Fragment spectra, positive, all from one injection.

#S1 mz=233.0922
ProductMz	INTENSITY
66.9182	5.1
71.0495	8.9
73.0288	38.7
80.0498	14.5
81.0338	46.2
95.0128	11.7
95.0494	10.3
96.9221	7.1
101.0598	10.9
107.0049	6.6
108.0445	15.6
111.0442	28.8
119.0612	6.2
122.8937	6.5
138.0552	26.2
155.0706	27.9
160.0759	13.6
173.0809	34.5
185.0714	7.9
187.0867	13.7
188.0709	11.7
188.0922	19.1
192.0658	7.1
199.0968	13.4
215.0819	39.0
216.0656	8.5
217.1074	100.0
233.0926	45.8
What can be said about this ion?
Ion formula C12H13N2O3+; adduct and structure open. Estimated probability 0.97. RT = 2.3 min.
Peak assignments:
233.0926: C12H13N2O3+ (precursor)
216.0656: C12H10NO3+
215.0819: C12H11N2O2+
192.0658: C10H10NO3+
188.0709: C11H10NO2+
187.0867: C11H11N2O+
185.0714: C11H9N2O+
160.0759: C10H10NO+
155.0706: C8H11O3+
138.0552: C7H8NO2+
119.0612: C7H7N2+
111.0442: C6H7O2+
108.0445: C6H6NO+
101.0598: C5H9O2+
95.0494: C6H7O+
95.0128: C5H3O2+
81.0338: C5H5O+
80.0498: C5H6N+
73.0288: C3H5O2+
71.0495: C4H7O+

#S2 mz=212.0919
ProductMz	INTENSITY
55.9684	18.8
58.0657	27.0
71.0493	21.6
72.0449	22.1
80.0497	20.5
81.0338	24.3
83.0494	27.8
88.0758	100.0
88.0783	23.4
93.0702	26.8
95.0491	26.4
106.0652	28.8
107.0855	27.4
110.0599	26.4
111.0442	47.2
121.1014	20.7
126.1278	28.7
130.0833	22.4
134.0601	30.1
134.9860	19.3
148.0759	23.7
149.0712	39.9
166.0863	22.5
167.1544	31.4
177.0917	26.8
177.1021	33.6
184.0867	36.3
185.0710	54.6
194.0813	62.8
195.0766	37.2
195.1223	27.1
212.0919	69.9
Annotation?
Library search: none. No formula scored well. Mass differences fit H2O to 194.0813, CH2O2 to 166.0863, CH2O2 + H2O to 148.0759, C5H7NO3 to 83.0494. Small ions: 111.0442 C6H7O2+, 110.0599 C6H8NO+, 107.0855 C8H11+, 106.0652 C7H8N+, 95.0491 C6H7O+, 93.0702 C7H9+, 88.0758 C4H10NO+, 83.0494 C5H7O+, 81.0338 C5H5O+, 80.0497 C5H6N+, 72.0449 C3H6NO+, 71.0493 C4H7O+. RT = 2.3 min

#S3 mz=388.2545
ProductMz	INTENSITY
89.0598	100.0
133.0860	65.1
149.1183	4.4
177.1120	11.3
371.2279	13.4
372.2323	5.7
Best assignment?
Likely Octaethylene glycol, OCCOCCOCCOCCOCCOCCOCCOCCO (C16H34O9, [M+NH4]+). Likely class: Organooxygen compounds. Estimated probability 0.73. RT = 2.2 min.
Possible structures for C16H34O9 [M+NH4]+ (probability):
Octaethylene glycol, OCCOCCOCCOCCOCCOCCOCCOCCO: 0.73
other: 0.27
Peak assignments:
371.2279: C16H35O9+
177.1120: C8H17O4+
149.1183: C7H17O3+
133.0860: C6H13O3+
89.0598: C4H9O2+

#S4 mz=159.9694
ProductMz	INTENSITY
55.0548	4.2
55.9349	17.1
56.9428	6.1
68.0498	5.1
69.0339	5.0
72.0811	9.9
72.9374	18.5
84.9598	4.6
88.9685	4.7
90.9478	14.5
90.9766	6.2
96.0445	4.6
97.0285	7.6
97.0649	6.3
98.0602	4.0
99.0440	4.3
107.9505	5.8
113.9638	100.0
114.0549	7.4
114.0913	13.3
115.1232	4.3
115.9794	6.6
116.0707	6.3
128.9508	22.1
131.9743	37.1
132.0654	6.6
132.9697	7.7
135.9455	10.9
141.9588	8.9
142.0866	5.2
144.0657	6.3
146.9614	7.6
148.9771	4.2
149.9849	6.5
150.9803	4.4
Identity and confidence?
Likely inorganic or metal-containing ion. Estimated probability 0.80. RT = 2.3 min

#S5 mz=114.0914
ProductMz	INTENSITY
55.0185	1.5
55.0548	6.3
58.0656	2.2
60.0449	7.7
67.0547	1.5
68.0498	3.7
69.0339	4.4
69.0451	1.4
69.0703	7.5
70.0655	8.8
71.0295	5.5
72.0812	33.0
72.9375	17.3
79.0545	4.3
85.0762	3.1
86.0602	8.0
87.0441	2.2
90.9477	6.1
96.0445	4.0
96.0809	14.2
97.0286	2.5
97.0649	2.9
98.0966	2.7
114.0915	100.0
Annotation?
Ion C6H12NO+, likely [M+H]+ of C6H11NO; structure open. Estimated probability 0.84. RT = 2.3 min.
Possible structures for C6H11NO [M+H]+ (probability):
3-iminohexan-2-one, CCCC(=N)C(C)=O: 0.08
2-Acetylpyrrolidine, CC(=O)C1CCCN1: 0.05
5-iminohexan-2-one, CC(=N)CCC(C)=O: 0.03
other: 0.84
Peak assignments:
114.0915: C6H12NO+ (precursor)
97.0649: C6H9O+
96.0809: C6H10N+
86.0602: C4H8NO+
79.0545: C6H7+
72.0812: C4H10N+
70.0655: C4H8N+
69.0703: C5H9+
69.0339: C4H5O+
68.0498: C4H6N+
67.0547: C5H7+
60.0449: C2H6NO+
58.0656: C3H8N+
55.0548: C4H7+
55.0185: C3H3O+

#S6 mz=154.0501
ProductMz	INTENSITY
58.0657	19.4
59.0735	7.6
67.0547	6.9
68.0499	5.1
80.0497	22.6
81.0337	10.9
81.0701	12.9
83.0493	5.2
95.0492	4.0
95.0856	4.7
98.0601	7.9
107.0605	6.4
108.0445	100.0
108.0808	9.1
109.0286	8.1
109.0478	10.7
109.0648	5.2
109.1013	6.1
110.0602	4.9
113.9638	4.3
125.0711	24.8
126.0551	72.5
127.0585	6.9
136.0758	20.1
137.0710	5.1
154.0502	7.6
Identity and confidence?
Ion C7H8NO3+, likely [M+H]+ of C7H7NO3; structure open. Estimated probability 0.81. RT = 2.0 min.
Peak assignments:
154.0502: C7H8NO3+ (precursor)
126.0551: C6H8NO2+
110.0602: C6H8NO+
109.0286: C6H5O2+
108.0445: C6H6NO+
98.0601: C5H8NO+
95.0492: C6H7O+
83.0493: C5H7O+
81.0337: C5H5O+
80.0497: C5H6N+
68.0499: C4H6N+
67.0547: C5H7+

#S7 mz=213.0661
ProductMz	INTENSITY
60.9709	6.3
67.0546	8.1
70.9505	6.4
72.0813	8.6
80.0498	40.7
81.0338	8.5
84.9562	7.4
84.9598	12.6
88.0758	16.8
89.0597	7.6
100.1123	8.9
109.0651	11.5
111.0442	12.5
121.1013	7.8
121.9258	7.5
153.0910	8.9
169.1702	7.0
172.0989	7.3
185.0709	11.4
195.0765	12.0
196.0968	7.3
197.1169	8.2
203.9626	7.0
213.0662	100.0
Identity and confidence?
Ion formula C12H9N2O2+; adduct and structure open. This scan alone may not settle the call. RT = 2.3 min

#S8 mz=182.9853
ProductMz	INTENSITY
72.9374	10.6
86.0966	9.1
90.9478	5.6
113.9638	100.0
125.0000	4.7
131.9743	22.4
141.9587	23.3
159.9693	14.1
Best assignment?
Likely inorganic or metal-containing ion. Estimated probability 0.80. RT = 2.2 min

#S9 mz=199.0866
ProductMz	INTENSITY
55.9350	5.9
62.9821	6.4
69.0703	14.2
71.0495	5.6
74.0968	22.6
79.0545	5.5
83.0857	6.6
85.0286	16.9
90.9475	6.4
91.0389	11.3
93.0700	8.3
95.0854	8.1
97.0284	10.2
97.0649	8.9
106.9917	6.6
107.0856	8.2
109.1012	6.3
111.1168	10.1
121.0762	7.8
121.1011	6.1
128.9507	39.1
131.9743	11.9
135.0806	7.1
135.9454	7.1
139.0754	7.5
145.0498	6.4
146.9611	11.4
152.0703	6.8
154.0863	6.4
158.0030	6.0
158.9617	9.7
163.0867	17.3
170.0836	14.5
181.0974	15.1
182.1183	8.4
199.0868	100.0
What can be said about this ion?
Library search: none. No formula scored well. Small ions: 135.0806 C9H11O+, 121.1011 C9H13+, 121.0762 C7H9N2+, 111.1168 C8H15+, 109.1012 C8H13+, 107.0856 C8H11+, 97.0649 C6H9O+, 95.0854 C7H11+, 93.0700 C7H9+, 83.0857 C6H11+, 79.0545 C6H7+, 74.0968 C4H12N+. RT = 2.3 min

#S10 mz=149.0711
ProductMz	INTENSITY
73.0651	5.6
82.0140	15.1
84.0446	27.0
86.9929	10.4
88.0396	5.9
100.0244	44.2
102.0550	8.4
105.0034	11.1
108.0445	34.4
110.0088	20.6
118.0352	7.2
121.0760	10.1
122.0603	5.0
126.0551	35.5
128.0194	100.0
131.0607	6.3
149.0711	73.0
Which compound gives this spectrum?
Tentative composition C8H9N2O+. This scan alone may not settle the call. Much of the strong signal is not assigned to this ion. RT = 2.3 min

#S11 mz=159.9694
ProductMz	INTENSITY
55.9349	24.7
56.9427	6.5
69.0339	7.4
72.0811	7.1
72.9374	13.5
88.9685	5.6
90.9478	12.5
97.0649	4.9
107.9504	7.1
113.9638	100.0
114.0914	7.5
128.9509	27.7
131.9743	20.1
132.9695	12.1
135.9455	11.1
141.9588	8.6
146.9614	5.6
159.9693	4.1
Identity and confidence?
Likely inorganic or metal-containing ion. Estimated probability 0.80. RT = 1.9 min

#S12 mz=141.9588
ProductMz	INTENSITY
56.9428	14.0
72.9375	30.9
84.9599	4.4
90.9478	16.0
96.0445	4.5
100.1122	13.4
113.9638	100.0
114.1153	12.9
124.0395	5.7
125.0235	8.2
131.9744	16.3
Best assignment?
Likely inorganic or metal-containing ion. Estimated probability 0.80. RT = 2.0 min

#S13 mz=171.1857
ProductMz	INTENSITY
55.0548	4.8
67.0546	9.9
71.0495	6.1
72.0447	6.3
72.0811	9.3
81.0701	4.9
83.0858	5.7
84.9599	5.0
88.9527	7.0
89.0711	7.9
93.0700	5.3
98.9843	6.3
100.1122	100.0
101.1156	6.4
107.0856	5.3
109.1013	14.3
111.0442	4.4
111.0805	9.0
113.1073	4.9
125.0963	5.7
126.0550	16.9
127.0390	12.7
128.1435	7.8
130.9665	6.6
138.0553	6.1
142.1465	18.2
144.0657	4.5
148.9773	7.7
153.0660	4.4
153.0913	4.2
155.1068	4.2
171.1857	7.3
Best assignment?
Ion C10H23N2+, likely [M+H]+ of C10H22N2; structure open. Estimated probability 0.89. RT = 2.4 min.
Peak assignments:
171.1857: C10H23N2+ (precursor)
128.1435: C8H18N+
113.1073: C6H13N2+
100.1122: C6H14N+
93.0700: C7H9+
83.0858: C6H11+
81.0701: C6H9+
72.0811: C4H10N+
67.0546: C5H7+
55.0548: C4H7+

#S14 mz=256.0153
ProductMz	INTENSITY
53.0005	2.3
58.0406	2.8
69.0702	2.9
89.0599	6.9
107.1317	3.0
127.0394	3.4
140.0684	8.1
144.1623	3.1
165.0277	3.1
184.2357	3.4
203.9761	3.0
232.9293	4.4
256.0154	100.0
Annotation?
Ion formula C9H8Cl2N5+; adduct and structure open. This scan alone may not settle the call. RT = 2.4 min

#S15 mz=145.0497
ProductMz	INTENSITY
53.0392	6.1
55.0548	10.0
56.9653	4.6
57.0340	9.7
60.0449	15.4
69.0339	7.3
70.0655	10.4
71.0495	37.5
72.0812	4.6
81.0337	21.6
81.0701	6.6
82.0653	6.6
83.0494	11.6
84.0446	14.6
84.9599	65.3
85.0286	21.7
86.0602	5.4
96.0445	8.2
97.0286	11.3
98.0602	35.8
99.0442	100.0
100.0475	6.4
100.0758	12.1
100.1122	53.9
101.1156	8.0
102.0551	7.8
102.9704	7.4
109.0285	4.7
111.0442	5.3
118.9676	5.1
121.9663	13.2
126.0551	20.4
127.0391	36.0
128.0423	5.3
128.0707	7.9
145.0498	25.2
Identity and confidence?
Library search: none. No formula scored well. Mass differences fit H2O to 127.0391, CH2O2 to 99.0442, C2H4O2 to 85.0286, C2H2O3 to 71.0495. Small ions: 127.0391 C6H7O3+, 111.0442 C6H7O2+, 99.0442 C5H7O2+, 97.0286 C5H5O2+, 96.0445 C5H6NO+, 85.0286 C4H5O2+, 84.0446 C4H6NO+, 83.0494 C5H7O+, 82.0653 C5H8N+, 81.0337 C5H5O+, 71.0495 C4H7O+, 69.0339 C4H5O+, 57.0340 C3H5O+. RT = 1.9 min

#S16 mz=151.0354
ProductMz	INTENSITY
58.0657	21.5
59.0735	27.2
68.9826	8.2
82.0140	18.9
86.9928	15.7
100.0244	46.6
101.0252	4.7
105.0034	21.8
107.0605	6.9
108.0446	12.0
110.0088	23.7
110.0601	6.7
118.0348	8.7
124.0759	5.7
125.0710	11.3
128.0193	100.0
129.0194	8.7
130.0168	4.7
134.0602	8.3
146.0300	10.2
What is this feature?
Likely magnesium adduct ion: MgC5H7N2O2+. This scan alone may not settle the call. Estimated probability 0.77. RT = 1.9 min

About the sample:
Source: Homo sapiens
Mass spectrometer: Q Exactive
Material: human milk
